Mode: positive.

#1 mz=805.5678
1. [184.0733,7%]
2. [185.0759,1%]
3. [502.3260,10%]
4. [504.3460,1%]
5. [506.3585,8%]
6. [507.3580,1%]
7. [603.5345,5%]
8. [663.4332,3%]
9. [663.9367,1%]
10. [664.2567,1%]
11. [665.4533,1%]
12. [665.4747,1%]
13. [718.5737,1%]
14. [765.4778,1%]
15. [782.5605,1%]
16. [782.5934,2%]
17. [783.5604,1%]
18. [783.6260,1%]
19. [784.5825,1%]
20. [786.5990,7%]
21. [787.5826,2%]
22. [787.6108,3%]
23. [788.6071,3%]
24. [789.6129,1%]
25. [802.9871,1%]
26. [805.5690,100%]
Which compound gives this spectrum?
Tentative composition C42H82N2O10P+. Another ion of the same compound would help confirm this. (p = 0.64). It comes off at 412 s.

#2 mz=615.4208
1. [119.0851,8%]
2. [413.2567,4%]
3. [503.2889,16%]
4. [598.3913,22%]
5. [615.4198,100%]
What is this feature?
The ion is C35H60NaO7+. Another ion of the same compound would help confirm this. It comes off at 304 s.

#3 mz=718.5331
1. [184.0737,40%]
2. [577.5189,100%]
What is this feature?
Tentative composition C39H77NO8P+. (p = 0.75). It comes off at 411 s.

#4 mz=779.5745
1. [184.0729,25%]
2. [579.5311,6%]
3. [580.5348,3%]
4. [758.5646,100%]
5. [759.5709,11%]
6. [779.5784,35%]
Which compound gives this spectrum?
Tentative composition C45H81NO7P+. What was isolated is the M+1 isotope of that ion. It comes off at 384 s.

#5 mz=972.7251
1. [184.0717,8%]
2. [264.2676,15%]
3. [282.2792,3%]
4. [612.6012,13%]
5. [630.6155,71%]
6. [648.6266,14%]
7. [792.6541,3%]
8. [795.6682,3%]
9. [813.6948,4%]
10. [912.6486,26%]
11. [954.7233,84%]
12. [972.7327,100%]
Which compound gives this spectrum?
Tentatively the lipid Hex2Cer 42:2;O2 (C54H101NO13, [M+H]+). (p = 0.56). It comes off at 462 s.

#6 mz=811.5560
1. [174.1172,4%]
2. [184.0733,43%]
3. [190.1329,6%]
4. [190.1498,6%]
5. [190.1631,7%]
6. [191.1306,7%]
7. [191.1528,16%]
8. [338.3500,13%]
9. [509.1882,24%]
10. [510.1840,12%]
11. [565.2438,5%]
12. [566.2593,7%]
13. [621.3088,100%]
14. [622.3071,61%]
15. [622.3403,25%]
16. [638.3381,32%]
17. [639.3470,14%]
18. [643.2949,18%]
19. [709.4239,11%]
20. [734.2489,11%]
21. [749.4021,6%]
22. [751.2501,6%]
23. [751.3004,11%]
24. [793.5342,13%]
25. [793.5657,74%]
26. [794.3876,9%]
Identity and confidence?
Tentative composition C44H80N2O9P+. It comes off at 284 s.

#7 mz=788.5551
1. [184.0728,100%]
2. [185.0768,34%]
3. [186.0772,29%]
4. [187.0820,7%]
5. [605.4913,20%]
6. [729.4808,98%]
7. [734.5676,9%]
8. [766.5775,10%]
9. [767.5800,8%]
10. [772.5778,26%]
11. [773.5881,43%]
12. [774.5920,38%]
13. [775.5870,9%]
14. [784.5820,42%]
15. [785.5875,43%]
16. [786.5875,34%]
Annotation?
Losses from the precursor: C3H9N to 729.4808. The ion is C44H80NNaO7P+. Another ion of the same compound would help confirm this. It comes off at 395 s.

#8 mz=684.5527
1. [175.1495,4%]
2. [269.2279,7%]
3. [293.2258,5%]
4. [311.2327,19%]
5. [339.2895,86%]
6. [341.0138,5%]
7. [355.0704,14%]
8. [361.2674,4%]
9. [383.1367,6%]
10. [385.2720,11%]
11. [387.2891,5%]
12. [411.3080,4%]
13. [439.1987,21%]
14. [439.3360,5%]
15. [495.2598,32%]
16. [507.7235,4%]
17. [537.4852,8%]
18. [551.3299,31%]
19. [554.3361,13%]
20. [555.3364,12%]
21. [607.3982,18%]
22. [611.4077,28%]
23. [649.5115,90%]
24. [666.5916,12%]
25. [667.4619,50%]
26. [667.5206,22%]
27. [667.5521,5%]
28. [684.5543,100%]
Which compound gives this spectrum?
Tentative composition C43H74NO5+. A better scan would help confirm this. It comes off at 458 s.

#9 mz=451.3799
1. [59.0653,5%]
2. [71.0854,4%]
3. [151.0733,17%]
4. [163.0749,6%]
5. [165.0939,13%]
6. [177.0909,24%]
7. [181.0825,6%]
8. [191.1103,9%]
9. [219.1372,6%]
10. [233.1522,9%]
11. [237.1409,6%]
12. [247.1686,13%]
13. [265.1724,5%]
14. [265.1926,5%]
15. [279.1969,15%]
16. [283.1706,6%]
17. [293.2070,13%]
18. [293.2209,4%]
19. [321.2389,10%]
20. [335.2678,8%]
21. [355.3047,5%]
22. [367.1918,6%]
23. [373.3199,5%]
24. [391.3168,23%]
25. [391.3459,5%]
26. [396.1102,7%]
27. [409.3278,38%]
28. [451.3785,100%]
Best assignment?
By mass alone: 71.0854 C5H11+. No confident formula. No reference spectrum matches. It comes off at 337 s.

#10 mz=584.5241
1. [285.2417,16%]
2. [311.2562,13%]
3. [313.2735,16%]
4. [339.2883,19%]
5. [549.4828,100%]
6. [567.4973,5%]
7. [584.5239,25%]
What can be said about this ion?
Assigned ions: 567.4973 C35H67O5+, 339.2883 C21H39O3+, 313.2735 C19H37O3+, 311.2562 C19H35O3+, 285.2417 C17H33O3+. The ion is C35H70NO5+. It comes off at 450 s.

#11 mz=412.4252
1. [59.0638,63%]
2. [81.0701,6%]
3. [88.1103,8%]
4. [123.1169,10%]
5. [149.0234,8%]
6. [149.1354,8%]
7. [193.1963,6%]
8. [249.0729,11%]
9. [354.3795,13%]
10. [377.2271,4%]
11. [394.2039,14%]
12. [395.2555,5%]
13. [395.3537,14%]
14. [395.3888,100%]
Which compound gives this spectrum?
By mass alone: 123.1169 C9H15+, 81.0701 C6H9+. No confident formula. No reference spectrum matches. It comes off at 305 s.

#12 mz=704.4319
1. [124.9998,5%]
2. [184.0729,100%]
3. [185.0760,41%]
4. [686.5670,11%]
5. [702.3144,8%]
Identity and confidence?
Fragment formulas: 184.0729 C5H15NO4P+, 124.9998 C2H6O4P+. Tentative composition C39H63NO8P+. (p = 0.65). It comes off at 353 s.

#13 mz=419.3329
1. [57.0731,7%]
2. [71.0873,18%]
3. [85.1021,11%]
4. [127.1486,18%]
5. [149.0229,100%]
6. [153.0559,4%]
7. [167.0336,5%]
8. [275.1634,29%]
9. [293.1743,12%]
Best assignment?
By mass alone: 127.1486 C9H19+, 85.1021 C6H13+. No confident formula. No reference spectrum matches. It comes off at 299 s.

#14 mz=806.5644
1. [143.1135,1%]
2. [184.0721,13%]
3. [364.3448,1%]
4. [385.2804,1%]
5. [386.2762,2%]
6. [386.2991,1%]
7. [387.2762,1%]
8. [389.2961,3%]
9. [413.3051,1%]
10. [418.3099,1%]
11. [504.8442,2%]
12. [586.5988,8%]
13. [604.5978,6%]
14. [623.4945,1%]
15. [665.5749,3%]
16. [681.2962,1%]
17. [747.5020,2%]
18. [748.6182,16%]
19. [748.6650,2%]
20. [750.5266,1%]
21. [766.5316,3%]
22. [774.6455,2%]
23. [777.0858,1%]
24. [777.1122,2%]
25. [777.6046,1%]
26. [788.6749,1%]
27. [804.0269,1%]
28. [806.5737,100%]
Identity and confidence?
Tentative composition C46H81NO8P+. A better scan would help confirm this. It comes off at 461 s.

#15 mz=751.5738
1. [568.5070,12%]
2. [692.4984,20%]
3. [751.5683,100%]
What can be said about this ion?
Losses from the precursor: C3H9N to 692.4984. Ion C41H81N2NaO6P+, likely [M+Na]+ of C41H81N2O6P; structure open. Likely class: Sphingolipids. (p = 0.82). It comes off at 365 s.

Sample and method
Method: reversed phase LC-QTOF
Run type: pooled QC
Title: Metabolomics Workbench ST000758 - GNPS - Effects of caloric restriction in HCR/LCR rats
